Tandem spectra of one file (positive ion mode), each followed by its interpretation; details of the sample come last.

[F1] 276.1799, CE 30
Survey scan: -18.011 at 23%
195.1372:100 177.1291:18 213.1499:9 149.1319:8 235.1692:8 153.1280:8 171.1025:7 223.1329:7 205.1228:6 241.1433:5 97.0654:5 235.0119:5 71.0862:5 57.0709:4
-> Likely formula C13H22O5 ([M+NH4]+, ion C13H26NO5+). Elutes at 10.2 min.

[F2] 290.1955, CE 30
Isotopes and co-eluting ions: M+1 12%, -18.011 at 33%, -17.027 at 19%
169.0863:100 70.9313:49 58.0663:48[C3H8N+] 140.1424:47 116.0710:45[C5H10NO2+] 119.0864:43[C9H11+] 113.0602:40[C6H9O2+] 127.0758:37[C7H11O2+] 167.1067:35 57.0709:31[C4H9+] 227.1279:24[C12H19O4+ (loss of C2H9NO)] 97.0663:23 115.0764:23[C6H11O2+] 213.1145:23
-> Ion formula probably C14H28NO5+. A better scan would help confirm this. (p = 0.73). Elutes at 10.2 min.

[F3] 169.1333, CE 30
109.1013:100[C8H13+ (loss of CH4N2O)] 126.1286:88[C8H16N+ (loss of HNCO)] 169.1348:62[C9H17N2O+ (precursor)] 73.0407:16[C2H5N2O+ (loss of C7H12)] 67.0552:7[C5H7+] 61.0406:6 123.0801:6[C8H11O+ (loss of CH6N2)] 81.0707:5[C6H9+ (loss of C3H8N2O)] 108.9597:5 92.0505:4 97.1018:4 110.1047:3 87.0557:3 127.1311:3
-> Likely formula C9H16N2O ([M+H]+, ion C9H17N2O+). (p = 0.84). Elutes at 10.2 min.

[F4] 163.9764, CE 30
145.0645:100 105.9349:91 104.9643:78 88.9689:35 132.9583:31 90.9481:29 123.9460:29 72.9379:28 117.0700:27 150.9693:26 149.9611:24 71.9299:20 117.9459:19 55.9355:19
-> Reads as inorganic or metal-containing ion. (p = 0.80). Elutes at 10.3 min.

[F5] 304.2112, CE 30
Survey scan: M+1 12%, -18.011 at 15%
111.1176:100[C8H15+] 169.0869:55 101.0602:51[C5H9O2+] 72.0666:38 88.0762:35[C4H10NO+] 167.1067:34[C10H15O2+] 69.0706:34[C5H9+] 123.1166:33[C9H15+] 97.0654:30[C6H9O+]
-> Ion formula probably C15H30NO5+. (p = 0.51). Elutes at 10.3 min.

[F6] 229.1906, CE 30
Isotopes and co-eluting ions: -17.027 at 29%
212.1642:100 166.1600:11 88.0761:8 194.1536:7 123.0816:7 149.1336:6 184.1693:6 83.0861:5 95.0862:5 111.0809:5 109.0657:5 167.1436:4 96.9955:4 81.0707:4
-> Likely formula C12H21NO2 ([M+NH4]+, ion C12H25N2O2+). Elutes at 10.3 min.

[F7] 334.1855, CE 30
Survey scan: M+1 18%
97.0653:100[C6H9O+] 131.0706:97[C6H11O3+] 101.0601:76[C5H9O2+] 95.0862:52[C7H11+] 109.0657:45[C7H9O+] 123.0803:43[C8H11O+] 217.0636:42 113.0602:38[C6H9O2+] 99.0452:37[C5H7O2+] 137.0963:34[C9H13O+] 115.0752:32[C6H11O2+] 111.0809:27[C7H11O+] 169.0848:22 69.0706:22[C5H9+]
-> Likely formula C15H24O7 ([M+NH4]+, ion C15H28NO7+). (p = 0.85). Elutes at 10.3 min.
Possible structures for C15H24O7 [M+NH4]+ (probability): CC1(C)OCC(C2OC(C)(C)OC2C2OC(C)(C)OC2=O)O1 11% | other 89%

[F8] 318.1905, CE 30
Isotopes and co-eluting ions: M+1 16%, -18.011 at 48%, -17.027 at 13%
113.0597:100[C6H9O2+] 111.0806:54[C7H11O+] 223.1329:36[C13H19O3+ (loss of C2H9NO3)] 97.0654:25[C6H9O+] 99.0452:21[C5H7O2+] 115.0764:15[C6H11O2+] 140.1440:15 195.1375:14 58.0663:12 197.1173:11[C11H17O3+] 133.1010:11[C10H13+] 101.0602:10[C5H9O2+] 125.0594:10[C7H9O2+] 255.1622:10
-> Likely formula C15H24O6 ([M+NH4]+, ion C15H28NO6+). (p = 0.80). Elutes at 10.3 min.

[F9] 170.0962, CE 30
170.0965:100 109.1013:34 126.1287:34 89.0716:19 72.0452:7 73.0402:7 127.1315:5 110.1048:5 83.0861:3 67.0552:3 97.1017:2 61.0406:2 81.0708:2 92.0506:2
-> Ion formula probably C12H12N+. Elutes at 10.3 min.

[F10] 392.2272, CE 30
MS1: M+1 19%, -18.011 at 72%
149.0228:100 97.0651:50[C6H9O+] 113.0602:24[C6H9O2+] 99.0452:23[C5H7O2+] 120.0811:22 233.1640:21 86.0969:21 101.0602:20[C5H9O2+] 131.0710:17[C6H11O3+] 109.0657:14[C7H9O+] 71.0862:14[C5H11+] 57.0709:13[C4H9+] 115.0764:12[C6H11O2+] 93.0707:11[C7H9+]
-> The ion is C18H34NO8+. (p = 0.99). Elutes at 10.3 min.

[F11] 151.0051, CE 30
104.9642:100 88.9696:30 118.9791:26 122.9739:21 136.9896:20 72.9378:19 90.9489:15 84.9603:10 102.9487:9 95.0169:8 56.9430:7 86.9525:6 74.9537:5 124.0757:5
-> Reads as inorganic or metal-containing ion. (p = 0.80). Elutes at 10.3 min.

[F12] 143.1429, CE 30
111.1176:100[C8H15+ (loss of CH4O)] 69.0706:71[C5H9+ (loss of C4H10O)] 116.9728:66 84.0454:54
-> Likely formula C9H18O ([M+H]+, ion C9H19O+). (p = 0.78). Elutes at 10.3 min.
Possible structures for C9H18O [M+H]+ (probability): 3,3,5-Trimethylcyclohexanol, CC1CC(O)CC(C)(C)C1 34% | 1-methoxy-1,3-dimethylcyclohexane, COC1(C)CCCC(C)C1 5% | 2-methoxy-1,1-dimethylcyclohexane, COC1CCCCC1(C)C 4% | other 57%

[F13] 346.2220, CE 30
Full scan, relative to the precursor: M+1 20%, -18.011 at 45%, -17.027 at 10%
69.9334:100 88.0762:43[C4H10NO+] 123.0816:33[C8H11O+] 169.0869:32[C9H13O3+] 95.0862:31[C7H11+] 58.0659:30[C3H8N+] 97.0654:28[C6H9O+] 307.2600:23 228.1115:21 133.1010:20[C10H13+] 113.0602:20[C6H9O2+] 110.8813:19 54.0000:19 234.2212:19
-> Ion formula probably C17H32NO6+. A better scan would help confirm this. (p = 0.72). Elutes at 10.3 min.

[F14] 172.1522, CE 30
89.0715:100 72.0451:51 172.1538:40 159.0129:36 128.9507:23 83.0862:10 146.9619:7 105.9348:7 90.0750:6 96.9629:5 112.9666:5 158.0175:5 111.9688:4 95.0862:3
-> Likely formula C9H18N2O ([M+H]+, ion C9H19N2O+). What was isolated is the M+1 isotope of that ion. (p = 0.90). Elutes at 10.4 min.

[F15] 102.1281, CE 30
102.1285:100[C6H16N+ (precursor)] 74.0971:14[C4H12N+ (loss of C2H4)] 58.0660:5[C3H8N+ (loss of C3H8)] 72.0817:2[C4H10N+ (loss of C2H6)] 71.0499:1 57.0709:1[C4H9+ (loss of C2H7N)] 85.0295:1 87.0689:1
-> [M+H]+ of C6H15N, probably Triethylamine, CCN(CC)CC. (p = 0.77). Elutes at 10.4 min.
Possible structures for C6H15N [M+H]+ (probability): Triethylamine, CCN(CC)CC 77% | other 23%

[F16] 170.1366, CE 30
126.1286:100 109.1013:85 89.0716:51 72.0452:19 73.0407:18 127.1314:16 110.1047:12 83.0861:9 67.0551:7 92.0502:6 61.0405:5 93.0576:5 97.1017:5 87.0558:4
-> Likely formula C9H16N2O ([M+H]+, ion C9H17N2O+). What was isolated is the M+1 isotope of that ion. (p = 0.78). Elutes at 10.4 min.

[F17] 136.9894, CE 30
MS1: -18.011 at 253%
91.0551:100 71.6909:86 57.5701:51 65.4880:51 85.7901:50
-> Reads as iron adduct ion (FeC2H9O3+). A better scan would help confirm this. (p = 0.93). Elutes at 10.4 min.

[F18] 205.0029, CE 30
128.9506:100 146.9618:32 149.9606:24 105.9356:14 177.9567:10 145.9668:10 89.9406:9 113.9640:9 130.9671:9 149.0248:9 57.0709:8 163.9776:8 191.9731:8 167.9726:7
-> Reads as inorganic or metal-containing ion. (p = 0.80). Elutes at 10.4 min.

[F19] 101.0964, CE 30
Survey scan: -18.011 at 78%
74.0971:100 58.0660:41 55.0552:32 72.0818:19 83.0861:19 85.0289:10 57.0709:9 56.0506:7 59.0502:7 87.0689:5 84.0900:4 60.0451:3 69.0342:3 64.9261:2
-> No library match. No confident formula. Mass differences fit H2O to 83.0861, C2H6O to 55.0552. By mass alone: 83.0861 C6H11+. Elutes at 10.4 min.

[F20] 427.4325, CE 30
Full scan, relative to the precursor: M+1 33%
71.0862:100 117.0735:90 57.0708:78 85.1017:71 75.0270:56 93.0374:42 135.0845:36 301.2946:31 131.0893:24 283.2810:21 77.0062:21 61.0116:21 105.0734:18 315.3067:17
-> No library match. No confident formula. By mass alone: 85.1017 C6H13+, 71.0862 C5H11+. Elutes at 10.4 min.

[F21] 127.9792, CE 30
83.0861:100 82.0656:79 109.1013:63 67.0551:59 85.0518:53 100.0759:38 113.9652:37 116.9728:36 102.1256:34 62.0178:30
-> Reads as iron adduct ion (FeC3H6NO+). A better scan would help confirm this. (p = 0.92). Elutes at 10.4 min.

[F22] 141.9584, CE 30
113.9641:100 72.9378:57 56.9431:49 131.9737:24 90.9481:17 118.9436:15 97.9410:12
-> Reads as inorganic or metal-containing ion. (p = 0.80). Elutes at 10.4 min.

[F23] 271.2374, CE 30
73.0407:100[C2H5N2O+] 61.0405:90 97.1016:66[C7H13+] 95.0862:41[C7H11+] 109.1024:38[C8H13+] 123.1179:37[C9H15+] 137.1329:37[C10H17+] 83.0861:37[C6H11+] 236.2021:28[C15H26NO+ (loss of H2O + NH3)] 165.1631:27 121.1010:21[C9H13+] 253.2517:20 141.1279:19[C9H17O+] 193.1212:19
-> Ion formula probably C15H31N2O2+. (p = 0.51). Elutes at 10.4 min.

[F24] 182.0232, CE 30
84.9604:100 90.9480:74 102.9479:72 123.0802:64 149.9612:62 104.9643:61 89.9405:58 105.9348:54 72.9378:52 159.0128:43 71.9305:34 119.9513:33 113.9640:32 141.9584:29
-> Reads as inorganic or metal-containing ion. (p = 0.80). Elutes at 10.4 min.

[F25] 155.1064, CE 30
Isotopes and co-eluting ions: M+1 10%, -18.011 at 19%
155.1076:100[C9H15O2+ (precursor)] 140.9405:80 113.0190:73 95.0862:73[C7H11+ (loss of C2H4O2)] 109.1014:72[C8H13+ (loss of CH2O2)] 122.9302:71 90.9037:66 71.0136:61[C3H3O2+ (loss of C6H12)] 97.0653:45[C6H9O+ (loss of C3H6O)] 137.0962:38[C9H13O+ (loss of H2O)] 81.0706:28[C6H9+ (loss of C3H6O2)] 67.0553:28[C5H7+ (loss of C4H8O2)] 85.0288:20[C4H5O2+ (loss of C5H10)] 127.0350:15
-> Likely formula C9H14O2 ([M+H]+, ion C9H15O2+). (p = 0.87). Elutes at 10.4 min.

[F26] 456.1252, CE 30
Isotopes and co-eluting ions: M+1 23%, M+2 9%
160.0429:100[C6H10NO2S+] 176.0714:37[C10H10NO2+] 217.0636:26 122.0277:12[C3H8NO2S+] 148.0752:11 220.0420:9 120.0813:8[C8H10N+] 114.0378:8[C5H8NS+] 335.1085:5[C16H19N2O4S+] 116.0707:4[C5H10NO2+] 91.0549:3 161.0384:3 279.0782:3 70.0660:2
-> Tentatively benzylpenicilloyl-cysteine, CC1(C)SC(C(NC(=O)Cc2ccccc2)C(=O)NC(CS)C(=O)O)NC1C(=O)O or a related isomer (C19H25N3O6S2, [M+H]+). (p = 0.61). Elutes at 10.5 min.
Possible structures for C19H25N3O6S2 [M+H]+ (probability): benzylpenicilloyl-cysteine, CC1(C)SC(C(NC(=O)Cc2ccccc2)C(=O)NC(CS)C(=O)O)NC1C(=O)O 61% | other 39%

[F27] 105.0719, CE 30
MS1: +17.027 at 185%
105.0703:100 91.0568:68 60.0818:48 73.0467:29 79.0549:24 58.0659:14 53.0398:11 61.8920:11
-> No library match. No confident formula. Mass differences fit CH4O to 73.0467. By mass alone: 79.0549 C6H7+. Elutes at 10.5 min.

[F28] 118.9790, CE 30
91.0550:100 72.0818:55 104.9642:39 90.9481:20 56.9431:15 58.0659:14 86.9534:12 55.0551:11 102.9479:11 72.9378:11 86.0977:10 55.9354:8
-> Reads as inorganic or metal-containing ion. A better scan would help confirm this. (p = 0.78). Elutes at 10.5 min.

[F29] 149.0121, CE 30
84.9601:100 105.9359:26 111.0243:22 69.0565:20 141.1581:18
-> Reads as inorganic or metal-containing ion. A better scan would help confirm this. (p = 0.78). Elutes at 10.5 min.

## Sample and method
Organism or sample type: Homo sapiens
MS platform: Agilent 6545 QTOF
Material: breast cancer cells
Extract: 80% methanol
Genotype: KDM2B knockdown (shKDM2B)
Strain: MDA-MB-231
Sample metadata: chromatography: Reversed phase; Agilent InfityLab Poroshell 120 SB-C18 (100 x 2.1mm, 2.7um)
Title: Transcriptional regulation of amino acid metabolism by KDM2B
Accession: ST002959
